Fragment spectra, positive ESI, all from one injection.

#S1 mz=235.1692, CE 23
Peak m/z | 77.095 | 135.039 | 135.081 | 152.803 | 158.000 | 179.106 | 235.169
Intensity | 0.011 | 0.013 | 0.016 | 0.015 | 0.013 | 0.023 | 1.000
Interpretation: Ion formula probably C15H23O2+. Retention time: 11.5 min.

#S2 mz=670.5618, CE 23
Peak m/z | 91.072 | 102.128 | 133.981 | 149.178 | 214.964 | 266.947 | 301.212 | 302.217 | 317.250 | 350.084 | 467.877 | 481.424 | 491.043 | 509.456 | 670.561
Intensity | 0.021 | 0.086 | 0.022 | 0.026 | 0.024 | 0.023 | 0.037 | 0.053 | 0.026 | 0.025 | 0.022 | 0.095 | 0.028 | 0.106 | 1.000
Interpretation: The ion is C45H74NaO2+. What was isolated is the M+1 isotope of that ion. The spectrum may be mixed. Retention time: 11.7 min.

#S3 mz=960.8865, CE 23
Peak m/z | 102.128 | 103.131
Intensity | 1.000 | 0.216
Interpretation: Ion formula probably C61H116NO6+. What was isolated is the M+2 isotope of that ion. Confidence 0.82. Retention time: 12.0 min.

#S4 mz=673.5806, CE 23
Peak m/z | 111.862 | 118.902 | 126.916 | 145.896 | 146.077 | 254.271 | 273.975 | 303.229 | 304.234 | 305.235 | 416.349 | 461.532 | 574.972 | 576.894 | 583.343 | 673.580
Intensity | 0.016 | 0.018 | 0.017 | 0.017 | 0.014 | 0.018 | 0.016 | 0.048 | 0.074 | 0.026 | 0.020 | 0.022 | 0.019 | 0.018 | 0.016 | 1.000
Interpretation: Ion formula probably C45H76NaO2+. What was isolated is the M+2 isotope of that ion. Retention time: 12.0 min.

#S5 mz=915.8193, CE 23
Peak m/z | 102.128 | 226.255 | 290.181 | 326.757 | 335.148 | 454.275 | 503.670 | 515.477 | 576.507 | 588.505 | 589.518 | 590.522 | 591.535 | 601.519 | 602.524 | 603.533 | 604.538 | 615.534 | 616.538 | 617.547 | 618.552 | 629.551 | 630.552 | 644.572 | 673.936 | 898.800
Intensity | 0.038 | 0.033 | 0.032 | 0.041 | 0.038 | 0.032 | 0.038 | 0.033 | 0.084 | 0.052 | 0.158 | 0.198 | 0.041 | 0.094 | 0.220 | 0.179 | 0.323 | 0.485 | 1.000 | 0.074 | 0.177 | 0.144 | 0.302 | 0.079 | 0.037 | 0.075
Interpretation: The ion is C58H108NO6+. What was isolated is the M+1 isotope of that ion. Retention time: 12.4 min.

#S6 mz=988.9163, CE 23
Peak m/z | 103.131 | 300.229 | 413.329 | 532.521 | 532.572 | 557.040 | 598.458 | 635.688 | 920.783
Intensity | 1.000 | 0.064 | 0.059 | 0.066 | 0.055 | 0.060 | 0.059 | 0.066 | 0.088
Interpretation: Ion formula probably C63H120NO6+. What was isolated is the M+2 isotope of that ion. Retention time: 12.4 min.

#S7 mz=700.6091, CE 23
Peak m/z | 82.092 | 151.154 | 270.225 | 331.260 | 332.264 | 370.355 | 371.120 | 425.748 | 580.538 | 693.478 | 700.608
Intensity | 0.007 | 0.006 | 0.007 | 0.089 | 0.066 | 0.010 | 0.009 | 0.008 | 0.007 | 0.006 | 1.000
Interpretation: Likely the lipid CE 20:2 (C47H80O2, [M+Na]+). What was isolated is the M+1 isotope of that ion. Confidence 0.84. Retention time: 12.5 min.

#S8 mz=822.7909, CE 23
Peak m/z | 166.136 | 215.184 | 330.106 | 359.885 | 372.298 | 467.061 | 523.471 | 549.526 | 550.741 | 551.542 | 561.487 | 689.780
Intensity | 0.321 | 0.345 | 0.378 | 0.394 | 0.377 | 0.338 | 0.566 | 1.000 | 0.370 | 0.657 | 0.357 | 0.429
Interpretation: The ion is C52H104NO5+. Retention time: 12.7 min.

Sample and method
Organism: Homo sapiens
Mass spectrometer: Thermo Orbitrap Exploris 240
Preparation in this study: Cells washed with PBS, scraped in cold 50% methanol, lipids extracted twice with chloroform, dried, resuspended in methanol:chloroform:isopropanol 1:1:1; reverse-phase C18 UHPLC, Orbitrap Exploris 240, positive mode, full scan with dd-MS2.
Time: 48 hours post infection
Strain: HFF-hTERT fibroblasts
Treatment: HCMV infection (TB40/E-GFP)
Material: cultured fibroblast cells
Sample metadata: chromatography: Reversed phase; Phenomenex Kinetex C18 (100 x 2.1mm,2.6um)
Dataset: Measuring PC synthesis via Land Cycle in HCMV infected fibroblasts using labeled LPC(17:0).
